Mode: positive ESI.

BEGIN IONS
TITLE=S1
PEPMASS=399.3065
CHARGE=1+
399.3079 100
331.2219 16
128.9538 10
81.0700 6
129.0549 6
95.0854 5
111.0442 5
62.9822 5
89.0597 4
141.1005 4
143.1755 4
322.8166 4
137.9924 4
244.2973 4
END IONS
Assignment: Tentative composition C21H44NaO5+. This ion alone may not settle the call. It comes off at 6.4 min.

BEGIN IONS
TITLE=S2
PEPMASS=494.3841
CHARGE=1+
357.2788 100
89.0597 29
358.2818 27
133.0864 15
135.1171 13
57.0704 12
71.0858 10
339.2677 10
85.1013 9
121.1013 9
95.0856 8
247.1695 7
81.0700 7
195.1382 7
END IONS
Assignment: Likely formula C29H48O5 ([M+NH4]+, ion C29H52NO5+). Much of the strong signal is not assigned to this ion. It comes off at 6.5 min.

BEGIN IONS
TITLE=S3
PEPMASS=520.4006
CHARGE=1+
357.2787 100 C24H37O2+ (loss of C7H17NO3)
358.2822 27
339.2678 12
105.0700 12 C8H9+
135.1171 10 C10H15+
247.1693 9 C16H23O2+
81.0702 8 C6H9+
147.1174 8 C11H15+
149.1328 7 C11H17+
321.2584 7
95.0857 6 C7H11+
189.1644 6 C14H21+
163.1484 6 C12H19+
109.1015 6 C8H13+
END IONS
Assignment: Tentative composition C31H54NO5+. Confidence 0.71. It comes off at 6.8 min.
Candidates for C31H50O5 [M+NH4]+, with the chance of each: CC(CCC(=O)O)C1CCC2C3CCC4CC(OC(=O)C5CCCCC5)CCC4(C)C3CC(O)C12C (in silico) 0.07; CC(CCC(=O)O)C1CCC2C3C(O)CC4CC(OC(=O)C5CCCCC5)CCC4(C)C3CCC12C (in silico) 0.05; something else 0.88

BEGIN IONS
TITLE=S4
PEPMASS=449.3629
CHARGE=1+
283.2632 100 C18H35O2+ (loss of C10H14O2)
95.0855 29 C7H11+
109.1013 29 C8H13+
81.0701 26 C6H9+
107.0857 25 C8H11+
135.1171 25 C10H15+
83.0856 25 C6H11+
431.3531 24 C28H47O3+ (loss of H2O)
147.1170 22 C11H15+
121.1017 22 C9H13+
149.1326 22 C11H17+
97.1012 22 C7H13+
105.0699 20 C8H9+
57.0704 19 C4H9+
END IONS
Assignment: Ion formula C28H49O4+; adduct and structure open. This scan alone may not settle the call. Confidence 0.95. It comes off at 7.0 min.

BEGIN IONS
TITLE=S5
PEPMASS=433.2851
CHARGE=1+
433.2849 100 C28H37N2O2+ (precursor)
216.1384 58 C14H18NO+
151.0757 49 C9H11O2+
119.0857 40 C9H11+
231.1492 33 C14H19N2O+
414.3488 33
89.0597 32
377.2231 25 C24H29N2O2+ (loss of C4H8)
133.0863 23
203.1185 22 C12H15N2O+
415.3520 22
135.0807 21 C9H11O+
90.9766 20
375.2068 17 C24H27N2O2+ (loss of C4H10)
END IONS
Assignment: [M+H]+ of C28H36N2O2, probably CCOc1ccc2c(c1)C(C)=CC(C)(C)N2c1cc(OCC)cc2c1NC(C)(C)C=C2C. Likely class: Quinolines and derivatives. Confidence 0.71. It comes off at 7.2 min.
Candidates for C28H36N2O2 [M+H]+, with the chance of each: CCOc1ccc2c(c1)C(C)=CC(C)(C)N2c1cc(OCC)cc2c1NC(C)(C)C=C2C 0.71; something else 0.29

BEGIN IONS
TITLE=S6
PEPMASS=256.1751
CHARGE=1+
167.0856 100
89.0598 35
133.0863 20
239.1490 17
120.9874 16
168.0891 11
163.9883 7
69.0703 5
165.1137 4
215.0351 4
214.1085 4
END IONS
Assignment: Tentative composition C10H26NO6+. This ion alone may not settle the call. Much of the strong signal is not assigned to this ion. It comes off at 7.4 min.

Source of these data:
Species: Homo sapiens
MS platform: Q Exactive
Study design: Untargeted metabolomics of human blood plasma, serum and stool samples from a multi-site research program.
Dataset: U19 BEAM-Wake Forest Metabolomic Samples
